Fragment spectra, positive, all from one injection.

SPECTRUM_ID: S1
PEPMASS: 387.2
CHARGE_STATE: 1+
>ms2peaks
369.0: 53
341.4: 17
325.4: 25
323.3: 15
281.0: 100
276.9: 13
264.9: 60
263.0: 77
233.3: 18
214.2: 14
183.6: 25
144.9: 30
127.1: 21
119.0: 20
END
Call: Ion formula probably C22H27O6+. The call may need more than this one scan. Elutes at 71.9 min. CE 35.

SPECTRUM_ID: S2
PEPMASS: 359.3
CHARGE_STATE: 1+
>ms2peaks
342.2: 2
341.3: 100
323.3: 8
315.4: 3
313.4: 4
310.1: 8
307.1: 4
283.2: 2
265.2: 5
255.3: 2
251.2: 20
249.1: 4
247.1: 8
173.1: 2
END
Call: Ion formula probably C23H35O3+. The call may need more than this one scan. Elutes at 71.7 min. CE 35.

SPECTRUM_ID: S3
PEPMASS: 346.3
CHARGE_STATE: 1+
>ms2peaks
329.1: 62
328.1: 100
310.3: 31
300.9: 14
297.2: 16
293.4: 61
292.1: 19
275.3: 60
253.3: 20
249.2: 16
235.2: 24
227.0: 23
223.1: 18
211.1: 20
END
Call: Ion formula probably C18H36NO5+. The call may need more than this one scan. Elutes at 71.7 min. CE 35.

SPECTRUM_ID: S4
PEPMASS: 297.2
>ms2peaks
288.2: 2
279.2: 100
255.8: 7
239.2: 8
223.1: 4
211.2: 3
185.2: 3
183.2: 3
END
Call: Ion formula probably C18H33O3+. The call may need more than this one scan. Elutes at 71.7 min. CE 35.

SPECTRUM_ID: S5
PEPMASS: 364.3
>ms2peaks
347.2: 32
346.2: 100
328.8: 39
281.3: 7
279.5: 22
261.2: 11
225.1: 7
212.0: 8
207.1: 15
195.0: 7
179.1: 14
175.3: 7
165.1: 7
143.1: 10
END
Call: Ion formula probably C18H38NO6+. The call may need more than this one scan. Elutes at 72.0 min. CE 35.

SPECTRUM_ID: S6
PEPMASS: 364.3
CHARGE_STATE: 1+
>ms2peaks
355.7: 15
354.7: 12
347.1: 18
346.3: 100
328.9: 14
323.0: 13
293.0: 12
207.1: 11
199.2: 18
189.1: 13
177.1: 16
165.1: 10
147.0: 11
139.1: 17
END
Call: Ion formula probably C18H38NO6+. The call may need more than this one scan. Elutes at 71.9 min. CE 35.

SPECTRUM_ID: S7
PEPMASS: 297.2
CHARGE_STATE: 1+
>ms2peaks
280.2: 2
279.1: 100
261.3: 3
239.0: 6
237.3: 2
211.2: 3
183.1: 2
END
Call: Ion formula probably C18H33O3+. The call may need more than this one scan. Elutes at 71.7 min. CE 35.

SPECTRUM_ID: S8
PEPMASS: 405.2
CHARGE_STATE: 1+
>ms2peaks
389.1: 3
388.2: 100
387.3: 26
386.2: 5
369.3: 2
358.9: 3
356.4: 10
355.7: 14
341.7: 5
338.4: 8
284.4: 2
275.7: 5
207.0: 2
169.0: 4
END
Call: Ion formula probably C15H29N6O7+. The call may need more than this one scan. Elutes at 72.0 min. CE 35.
Ranked candidates for C15H28N6O7 [M+H]+: 0.27 Thr-Glu-Arg, CC(O)C(N)C(=O)NC(CCC(=O)O)C(=O)NC(CCCN=C(N)N)C(=O)O; 0.73 something else

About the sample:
Mass spectrometer: LTQ-FT (Thermo Fisher Scientific)
Run details: blank or medium control
Data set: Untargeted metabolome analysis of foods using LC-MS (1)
